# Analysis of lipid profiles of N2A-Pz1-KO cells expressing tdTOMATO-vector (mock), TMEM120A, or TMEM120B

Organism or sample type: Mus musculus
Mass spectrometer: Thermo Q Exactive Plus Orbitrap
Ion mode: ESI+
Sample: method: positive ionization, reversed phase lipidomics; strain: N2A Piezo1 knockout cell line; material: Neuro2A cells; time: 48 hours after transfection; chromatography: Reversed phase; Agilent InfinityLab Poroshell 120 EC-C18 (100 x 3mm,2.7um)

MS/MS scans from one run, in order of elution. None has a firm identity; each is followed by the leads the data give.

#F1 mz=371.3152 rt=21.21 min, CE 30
55.0549 8 "C4H7+" / 57.0707 16 "C4H9+" / 67.0549 7 "C5H7+" / 71.0862 20 "C5H11+" / 88.1126 5 / 97.0396 6 / 101.0600 47 "C5H9O2+" / 102.1282 7
105.0340 14 "C7H5O+" / 106.0373 5 / 109.1013 28 "C8H13+" / 110.1048 16 / 111.0442 55 "C6H7O2+" / 123.0444 11 "C7H7O2+" / 129.0546 100 "C6H9O3+" / 147.0650 65 "C6H11O4+"
268.2650 7 / 344.0953 5
Assignment: Tentatively Di(2-ethylhexyl) adipate, CCCCC(CC)COC(=O)CCCCC(=O)OCC(CC)CCCC (C22H42O4, [M+H]+). Class: Fatty Acyls. (p = 0.68).
Chance of each structure for C22H42O4 [M+H]+: Di(2-ethylhexyl) adipate, CCCCC(CC)COC(=O)CCCCC(=O)OCC(CC)CCCC: 68%; none of these: 32%

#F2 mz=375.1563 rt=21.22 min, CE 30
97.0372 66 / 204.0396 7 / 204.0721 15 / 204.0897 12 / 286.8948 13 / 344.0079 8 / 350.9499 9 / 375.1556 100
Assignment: Ion formula C22H24NaO4+; adduct and structure open. Another ion of the same compound would help confirm this.

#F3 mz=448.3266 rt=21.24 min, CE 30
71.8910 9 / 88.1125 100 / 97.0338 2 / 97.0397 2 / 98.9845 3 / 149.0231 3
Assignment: Low-mass fragments fit 88.1125 C5H14N+. Tentative formulas, best first: C23H46NO7+ 0.53.

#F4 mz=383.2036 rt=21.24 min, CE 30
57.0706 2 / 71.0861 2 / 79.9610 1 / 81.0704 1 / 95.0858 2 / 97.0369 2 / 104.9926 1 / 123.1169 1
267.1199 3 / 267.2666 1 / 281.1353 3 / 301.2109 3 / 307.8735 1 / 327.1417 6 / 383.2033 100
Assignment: [M+Na]+ of C18H32O7; a weak lead is Tributyl citrate, CCCCOC(=O)CC(O)(CC(=O)OCCCC)C(=O)OCCCC or something close to it.

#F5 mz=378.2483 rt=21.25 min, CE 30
57.0706 5 "C4H9+" / 88.1124 10 / 97.0380 5 / 102.1281 6 / 129.0183 100 "C5H5O4+" / 139.0022 4 / 157.0127 7 "C6H5O5+" / 166.9045 3
185.0807 95 "C9H13O4+" / 212.0562 3 / 259.1531 29 / 296.9965 3 / 305.0902 3 / 305.9467 3
Assignment: [M+NH4]+ of C18H32O7; probably Tributyl citrate, CCCCOC(=O)CC(O)(CC(=O)OCCCC)C(=O)OCCCC or a near isomer. Class: Carboxylic acids and derivatives. (p = 0.89).
Chance of each structure for C18H32O7 [M+NH4]+: Tributyl citrate, CCCCOC(=O)CC(O)(CC(=O)OCCCC)C(=O)OCCCC: 35%; tris(2-methylpropyl) 2-hydroxypropane-1,2,3-tricarboxylate, CC(C)COC(=O)CC(O)(CC(=O)OCC(C)C)C(=O)OCC(C)C: 5%; dibutyl 2-(1-butylperoxyethenyl)-2-hydroxybutanedioate, C=C(OOCCCC)C(O)(CC(=O)OCCCC)C(=O)OCCCC: 3%; none of these: 57%

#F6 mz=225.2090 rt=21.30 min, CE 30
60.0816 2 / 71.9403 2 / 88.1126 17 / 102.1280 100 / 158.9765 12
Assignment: Low-mass fragments fit 102.1280 C6H16N+, 88.1126 C5H14N+.

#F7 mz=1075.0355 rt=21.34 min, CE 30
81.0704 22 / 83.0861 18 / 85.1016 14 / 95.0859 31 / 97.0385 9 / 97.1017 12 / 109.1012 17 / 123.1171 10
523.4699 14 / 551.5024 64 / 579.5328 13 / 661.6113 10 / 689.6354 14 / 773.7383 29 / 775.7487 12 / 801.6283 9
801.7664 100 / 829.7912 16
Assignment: Ion formula C69H136NO6+; adduct and structure open.

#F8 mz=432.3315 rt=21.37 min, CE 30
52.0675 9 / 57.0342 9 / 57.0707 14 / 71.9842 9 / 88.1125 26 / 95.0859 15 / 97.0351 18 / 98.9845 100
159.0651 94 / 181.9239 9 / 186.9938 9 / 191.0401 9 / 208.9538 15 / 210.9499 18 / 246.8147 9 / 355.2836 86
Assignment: Ion formula C23H46NO6+; adduct and structure open.

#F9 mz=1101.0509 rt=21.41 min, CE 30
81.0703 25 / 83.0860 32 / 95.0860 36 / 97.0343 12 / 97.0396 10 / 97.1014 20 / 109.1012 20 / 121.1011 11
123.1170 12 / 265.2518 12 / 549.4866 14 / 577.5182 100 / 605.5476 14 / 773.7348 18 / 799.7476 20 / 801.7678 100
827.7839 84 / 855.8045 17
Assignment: Ion formula C71H138NO6+; adduct and structure open.

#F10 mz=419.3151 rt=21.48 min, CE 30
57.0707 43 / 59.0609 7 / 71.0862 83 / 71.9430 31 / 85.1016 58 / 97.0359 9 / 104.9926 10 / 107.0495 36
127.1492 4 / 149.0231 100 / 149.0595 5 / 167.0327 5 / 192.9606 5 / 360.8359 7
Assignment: Low-mass fragments fit 107.0495 C7H7O+, 85.1016 C6H13+, 59.0609 C2H7N2+.

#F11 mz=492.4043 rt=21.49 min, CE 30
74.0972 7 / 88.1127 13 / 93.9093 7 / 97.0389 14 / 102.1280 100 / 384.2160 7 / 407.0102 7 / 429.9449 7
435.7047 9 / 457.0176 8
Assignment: Ion formula probably C30H54NO4+. A better scan would help confirm this. (p = 0.78)

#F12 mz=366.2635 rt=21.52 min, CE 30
60.0077 3 / 80.9481 5 / 88.1126 100 "C5H14N+" / 93.1169 3 / 97.0368 6 / 101.0598 4 "C5H9O2+" / 102.1276 4 "C6H16N+" / 109.1014 4
168.8519 4 / 269.3337 4 / 355.2881 5
Assignment: Ion formula probably C21H36NO4+. (p = 0.74)

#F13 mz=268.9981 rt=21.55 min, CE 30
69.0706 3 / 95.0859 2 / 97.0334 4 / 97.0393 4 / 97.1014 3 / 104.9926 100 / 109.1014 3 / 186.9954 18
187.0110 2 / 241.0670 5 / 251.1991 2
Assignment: Reads as salt cluster ion (C6H9O6Na4+). (p = 0.97)

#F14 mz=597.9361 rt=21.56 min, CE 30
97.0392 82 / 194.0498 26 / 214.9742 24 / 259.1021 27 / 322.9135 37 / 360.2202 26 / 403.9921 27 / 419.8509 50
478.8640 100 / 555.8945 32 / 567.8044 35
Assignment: Reads as inorganic or metal-containing ion. A better scan would help confirm this. (p = 0.78)

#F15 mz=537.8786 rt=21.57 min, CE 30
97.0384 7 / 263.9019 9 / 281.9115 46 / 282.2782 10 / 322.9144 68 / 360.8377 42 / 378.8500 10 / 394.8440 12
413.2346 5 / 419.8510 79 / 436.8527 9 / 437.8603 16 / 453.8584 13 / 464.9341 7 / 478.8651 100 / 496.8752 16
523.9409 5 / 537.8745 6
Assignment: Reads as inorganic or metal-containing ion. (p = 0.80)
